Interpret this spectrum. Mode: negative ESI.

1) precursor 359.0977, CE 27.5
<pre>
359.0987	100 precursor
239.0558	90 C11H11O6-
181.0506	88 C9H9O4-
177.0554	75 C10H9O3-
135.0451	64 C8H7O2-
137.0607	58 C8H9O2-
195.0661	47 C10H11O4-
71.0137	46 C3H3O2-
72.9931	37 C2HO3-
149.0606	36 C9H9O2-
165.0551	35 C9H9O3-
129.0194	29 C5H5O4-
59.0138	26 C2H3O2-
109.0294	26 C6H5O2-
221.0455	25 C11H9O5-
107.0505	22 C7H7O-
121.0296	21 C7H5O2-
93.0346	21 C6H5O-
</pre>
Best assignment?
Best ion formula, uncertain: C15H19O10-. (p = 0.79).

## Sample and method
Source given for the study: Forsythia viridissima
MS platform: Q Exactive
Study: Reference metabolome of Forsythia viridissima, several tissues, redundant spectra removed
